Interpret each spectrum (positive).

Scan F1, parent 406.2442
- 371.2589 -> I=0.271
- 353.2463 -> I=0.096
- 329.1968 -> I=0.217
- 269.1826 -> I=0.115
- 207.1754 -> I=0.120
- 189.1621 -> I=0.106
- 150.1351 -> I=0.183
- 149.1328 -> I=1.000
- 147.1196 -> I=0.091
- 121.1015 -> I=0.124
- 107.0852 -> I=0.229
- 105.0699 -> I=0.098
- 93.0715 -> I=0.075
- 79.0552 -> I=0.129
Likely formula C19H32O8 ([M+NH4]+, ion C19H36NO8+). RT = 228 s.
Ranked candidates for C19H32O8 [M+NH4]+: 0.10 CC(=O)C=CC1C(C)C(OC2OC(CO)C(O)C(O)C2O)C(O)CC1(C)C; 0.04 Rehmaionoside C, CC(=O)C=CC1(O)C(C)(C)CCCC1(C)OC1OC(CO)C(O)C(O)C1O; 0.86 other
Assigned peaks: 79.0552: C6H7+; 105.0699: C8H9+; 107.0852: C8H11+; 121.1015: C9H13+; 149.1328: C11H17+; 207.1754: C14H23O+; 329.1968: C17H29O6+

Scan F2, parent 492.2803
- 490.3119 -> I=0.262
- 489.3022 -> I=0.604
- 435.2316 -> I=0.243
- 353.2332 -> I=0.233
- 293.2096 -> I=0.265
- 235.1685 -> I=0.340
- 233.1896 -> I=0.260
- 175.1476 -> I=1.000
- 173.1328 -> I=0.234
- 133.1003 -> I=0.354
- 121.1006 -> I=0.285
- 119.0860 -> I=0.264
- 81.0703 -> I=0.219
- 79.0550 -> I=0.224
Ion formula probably C23H42NO10+. RT = 232 s

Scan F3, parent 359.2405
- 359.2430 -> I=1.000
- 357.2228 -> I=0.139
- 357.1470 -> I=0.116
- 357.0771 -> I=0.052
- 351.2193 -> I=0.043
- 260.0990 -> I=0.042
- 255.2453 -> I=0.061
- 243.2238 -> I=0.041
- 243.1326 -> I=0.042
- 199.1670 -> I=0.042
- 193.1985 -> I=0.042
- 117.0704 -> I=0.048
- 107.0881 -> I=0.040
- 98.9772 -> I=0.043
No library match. No formula scored well. Low-mass fragments fit 117.0704 C9H9+. RT = 233 s

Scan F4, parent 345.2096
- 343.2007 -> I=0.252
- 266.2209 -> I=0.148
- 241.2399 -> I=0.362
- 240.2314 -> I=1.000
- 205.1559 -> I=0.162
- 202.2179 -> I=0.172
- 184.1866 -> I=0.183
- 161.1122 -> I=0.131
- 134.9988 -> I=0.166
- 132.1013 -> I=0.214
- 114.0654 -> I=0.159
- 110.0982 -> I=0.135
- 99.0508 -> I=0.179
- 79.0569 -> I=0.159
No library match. No formula scored well. RT = 235 s

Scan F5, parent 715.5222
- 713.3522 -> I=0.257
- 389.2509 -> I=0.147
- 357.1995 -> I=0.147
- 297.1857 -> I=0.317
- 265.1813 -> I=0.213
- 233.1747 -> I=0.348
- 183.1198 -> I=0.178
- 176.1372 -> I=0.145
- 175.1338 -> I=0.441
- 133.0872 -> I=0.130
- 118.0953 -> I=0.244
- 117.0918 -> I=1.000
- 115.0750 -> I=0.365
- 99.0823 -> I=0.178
Tentatively PPG (12), CC(O)COC(C)COC(C)COC(C)COC(C)COC(C)COC(C)COC(C)COC(C)COC(C)COC(C)COC(C)CO (C36H74O13, [M+H]+). RT = 241 s.
Ranked candidates for C36H74O13 [M+H]+: 0.51 PPG (12), CC(O)COC(C)COC(C)COC(C)COC(C)COC(C)COC(C)COC(C)COC(C)COC(C)COC(C)COC(C)CO; 0.05 OCCCOCCCOCCCOCCCOCCCOCCCOCCCOCCCOCCCOCCCOCCCOCCCO; 0.04 COCCOCCCOCCCOCCCOCCCOCCCOCCCOCCCOCCCOCCCOCCCOCCCO; 0.40 other
Assigned peaks: 115.0750: C6H11O2+; 117.0918: C6H13O2+; 175.1338: C9H19O3+; 233.1747: C12H25O4+; 265.1813: C16H25O3+; 297.1857: C20H25O2+

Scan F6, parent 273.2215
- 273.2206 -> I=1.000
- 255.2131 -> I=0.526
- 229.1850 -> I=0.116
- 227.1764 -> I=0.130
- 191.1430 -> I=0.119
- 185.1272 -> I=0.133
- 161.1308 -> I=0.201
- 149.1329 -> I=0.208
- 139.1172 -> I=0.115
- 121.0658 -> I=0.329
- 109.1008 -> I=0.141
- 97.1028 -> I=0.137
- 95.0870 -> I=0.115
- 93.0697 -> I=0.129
Ion formula C19H29O+; adduct and structure open. RT = 242 s

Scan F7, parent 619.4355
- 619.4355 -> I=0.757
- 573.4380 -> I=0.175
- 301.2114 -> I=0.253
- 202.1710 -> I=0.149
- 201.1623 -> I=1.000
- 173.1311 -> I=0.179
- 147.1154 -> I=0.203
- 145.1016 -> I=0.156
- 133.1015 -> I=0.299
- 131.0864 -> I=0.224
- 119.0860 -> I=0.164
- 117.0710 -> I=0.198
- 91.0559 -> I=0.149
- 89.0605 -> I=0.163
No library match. No formula scored well. Low-mass fragments fit 145.1016 C11H13+, 133.1015 C10H13+, 131.0864 C10H11+, 119.0860 C9H11+, 89.0605 C4H9O2+. RT = 245 s

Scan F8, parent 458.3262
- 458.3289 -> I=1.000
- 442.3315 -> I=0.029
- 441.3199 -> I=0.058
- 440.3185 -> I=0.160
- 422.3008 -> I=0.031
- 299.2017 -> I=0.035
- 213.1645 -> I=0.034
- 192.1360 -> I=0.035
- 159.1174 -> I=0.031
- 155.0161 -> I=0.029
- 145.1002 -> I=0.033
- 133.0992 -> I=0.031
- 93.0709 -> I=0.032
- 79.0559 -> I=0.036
Ion formula probably C28H44NO4+. RT = 246 s

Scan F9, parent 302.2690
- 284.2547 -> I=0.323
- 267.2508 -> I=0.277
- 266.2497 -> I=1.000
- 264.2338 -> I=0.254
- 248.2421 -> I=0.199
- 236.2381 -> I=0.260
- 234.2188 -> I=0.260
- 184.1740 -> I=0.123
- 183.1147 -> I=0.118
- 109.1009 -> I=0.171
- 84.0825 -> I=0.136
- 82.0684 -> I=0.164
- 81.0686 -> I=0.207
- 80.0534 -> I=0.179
Ion formula C17H36NO3+; adduct and structure open. RT = 247 s

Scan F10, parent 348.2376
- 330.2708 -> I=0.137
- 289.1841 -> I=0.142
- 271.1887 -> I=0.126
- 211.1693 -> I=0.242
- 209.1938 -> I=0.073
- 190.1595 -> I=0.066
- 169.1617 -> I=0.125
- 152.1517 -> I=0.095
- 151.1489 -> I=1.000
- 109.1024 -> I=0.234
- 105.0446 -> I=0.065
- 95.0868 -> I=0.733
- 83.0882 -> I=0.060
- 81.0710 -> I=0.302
Ion formula probably C17H34NO6+. Another ion of the same compound would help confirm this. RT = 249 s.
Assigned peaks: 81.0710: C6H9+; 109.1024: C8H13+; 151.1489: C11H19+; 190.1595: C13H20N+; 211.1693: C13H23O2+

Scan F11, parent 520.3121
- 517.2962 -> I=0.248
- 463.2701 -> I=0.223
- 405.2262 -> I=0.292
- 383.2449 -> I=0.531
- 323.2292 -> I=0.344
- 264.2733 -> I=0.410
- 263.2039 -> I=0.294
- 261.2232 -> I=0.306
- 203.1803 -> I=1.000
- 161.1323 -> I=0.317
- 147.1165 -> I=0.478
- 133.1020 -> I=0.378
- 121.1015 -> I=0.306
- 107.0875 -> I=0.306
Ion formula probably C25H46NO10+. RT = 260 s.
Assigned peaks: 121.1015: C9H13+; 133.1020: C10H13+; 147.1165: C11H15+; 161.1323: C12H17+; 203.1803: C15H23+; 383.2449: C21H35O6+; 405.2262: C23H33O6+

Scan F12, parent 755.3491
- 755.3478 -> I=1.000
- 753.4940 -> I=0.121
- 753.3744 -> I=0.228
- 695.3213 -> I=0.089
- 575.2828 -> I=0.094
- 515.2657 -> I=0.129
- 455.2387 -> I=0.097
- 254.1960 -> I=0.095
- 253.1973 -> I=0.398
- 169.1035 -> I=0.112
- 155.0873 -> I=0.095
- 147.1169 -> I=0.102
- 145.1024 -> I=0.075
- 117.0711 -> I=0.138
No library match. No formula scored well. Low-mass fragments fit 147.1169 C11H15+. RT = 261 s

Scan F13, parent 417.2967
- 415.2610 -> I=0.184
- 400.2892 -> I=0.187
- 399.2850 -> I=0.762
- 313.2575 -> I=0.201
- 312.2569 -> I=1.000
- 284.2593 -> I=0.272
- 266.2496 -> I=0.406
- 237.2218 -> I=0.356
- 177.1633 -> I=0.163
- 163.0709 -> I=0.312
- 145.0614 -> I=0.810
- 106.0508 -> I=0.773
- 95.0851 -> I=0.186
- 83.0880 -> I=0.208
Likely formula C21H40N2O6 ([M+H]+, ion C21H41N2O6+). Class: Carboxylic acids and derivatives. RT = 262 s.
Ranked candidates for C21H40N2O6 [M+H]+: 0.15 CCCCCCCCCCCCCC(O)CC(=O)NCC(=O)NC(CO)C(=O)O (in silico); 0.06 CC(C)CCCCCCCCCCC(O)CC(=O)NCC(=O)NC(CO)C(=O)O (in silico); 0.79 other
Assigned peaks: 95.0851: C7H11+; 106.0508: C3H8NO3+; 145.0614: C5H9N2O3+; 163.0709: C5H11N2O4+; 177.1633: C13H21+; 237.2218: C16H29O+; 266.2496: C17H32NO+; 284.2593: C17H34NO2+; 399.2850: C21H39N2O5+

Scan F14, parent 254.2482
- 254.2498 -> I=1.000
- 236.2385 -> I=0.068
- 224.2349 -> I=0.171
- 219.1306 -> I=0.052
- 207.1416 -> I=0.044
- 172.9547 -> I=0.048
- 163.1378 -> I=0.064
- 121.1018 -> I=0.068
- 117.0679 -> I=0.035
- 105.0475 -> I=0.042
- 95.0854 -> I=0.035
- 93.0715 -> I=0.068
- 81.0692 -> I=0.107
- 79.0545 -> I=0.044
Ion formula C16H32NO+; adduct and structure open. RT = 273 s

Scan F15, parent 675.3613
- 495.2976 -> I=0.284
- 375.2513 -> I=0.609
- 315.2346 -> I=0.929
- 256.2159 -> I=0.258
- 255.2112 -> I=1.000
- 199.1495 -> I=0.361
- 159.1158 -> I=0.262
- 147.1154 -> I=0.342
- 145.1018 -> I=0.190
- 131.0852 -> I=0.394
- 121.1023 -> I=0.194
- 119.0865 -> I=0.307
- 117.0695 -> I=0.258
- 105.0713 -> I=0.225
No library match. No formula scored well. Mass differences fit C6H12O6 to 495.2976. Low-mass fragments fit 145.1018 C11H13+, 131.0852 C10H11+, 119.0865 C9H11+, 117.0695 C9H9+. RT = 276 s

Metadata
Organism: Homo sapiens
Mass spectrometer: maXis
Study design: Fecal samples from American Gut Project participants, a subset chosen for high or low plant consumption.
Preparation in this study: Fecal samples extracted with ethanol; C18 reversed-phase UPLC on a Bruker maXis Impact, positive-mode LC-MS/MS.
This injection: material: feces; extract: ethanol; method: C18 RP-UPLC, Bruker maXis Impact, positive mode
Dataset: AGP high/low plant consumption subset
Accession: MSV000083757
